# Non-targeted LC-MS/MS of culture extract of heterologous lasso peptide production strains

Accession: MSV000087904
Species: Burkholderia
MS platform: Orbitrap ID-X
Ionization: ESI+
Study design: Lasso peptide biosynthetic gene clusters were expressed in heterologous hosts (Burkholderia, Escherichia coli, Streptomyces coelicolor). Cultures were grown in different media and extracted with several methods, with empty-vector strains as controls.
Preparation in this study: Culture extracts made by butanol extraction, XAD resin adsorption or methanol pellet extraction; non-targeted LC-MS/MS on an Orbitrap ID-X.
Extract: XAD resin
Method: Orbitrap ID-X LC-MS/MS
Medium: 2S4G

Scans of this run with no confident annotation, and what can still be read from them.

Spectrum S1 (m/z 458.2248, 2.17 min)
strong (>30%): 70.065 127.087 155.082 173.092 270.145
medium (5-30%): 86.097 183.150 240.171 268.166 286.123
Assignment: Likely formula C19H31N5O8 ([M+H]+, ion C19H32N5O8+). Class: Polypeptides. This scan alone may not settle the call.
Structure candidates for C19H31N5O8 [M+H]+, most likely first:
  CC(C)C(NC(=O)CNC(=O)C(CCC(=O)O)NC(=O)C1CCCN1C(=O)CN)C(=O)O (in silico) (16%)
  none of these (84%)

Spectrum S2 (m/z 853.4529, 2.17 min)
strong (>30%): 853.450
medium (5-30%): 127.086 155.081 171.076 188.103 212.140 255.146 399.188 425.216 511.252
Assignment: Fragments with one fitting formula: 171.076 C7H11N2O3+.

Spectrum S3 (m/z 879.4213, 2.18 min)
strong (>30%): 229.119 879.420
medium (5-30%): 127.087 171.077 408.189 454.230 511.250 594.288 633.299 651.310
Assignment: Fragments with one fitting formula: 171.077 C7H11N2O3+.

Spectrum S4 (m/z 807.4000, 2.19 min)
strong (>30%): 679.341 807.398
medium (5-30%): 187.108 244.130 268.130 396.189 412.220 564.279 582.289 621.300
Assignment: No confident match or formula.

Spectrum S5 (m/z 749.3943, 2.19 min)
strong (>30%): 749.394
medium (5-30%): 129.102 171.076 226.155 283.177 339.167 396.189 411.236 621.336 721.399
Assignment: Losses from the precursor: CO to 721.399. Fragments with one fitting formula: 171.076 C7H11N2O3+, 129.102 C6H13N2O+. Formula candidates: C32H57N6O14+ (100% of fragment height).

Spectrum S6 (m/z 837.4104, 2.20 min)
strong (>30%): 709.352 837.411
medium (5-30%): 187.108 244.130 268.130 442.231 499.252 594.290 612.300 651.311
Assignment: Likely formula C36H56N10O13 ([M+H]+, ion C36H57N10O13+).

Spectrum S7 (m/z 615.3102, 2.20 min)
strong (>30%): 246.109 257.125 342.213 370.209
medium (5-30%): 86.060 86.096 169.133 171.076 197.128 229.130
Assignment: Ion formula probably C25H43N8O10+.

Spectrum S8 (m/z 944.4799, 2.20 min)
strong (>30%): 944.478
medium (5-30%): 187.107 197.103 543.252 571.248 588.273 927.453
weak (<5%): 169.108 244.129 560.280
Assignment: Losses from the precursor: NH3 to 927.453. Fragments with one fitting formula: 169.108 C7H13N4O+.
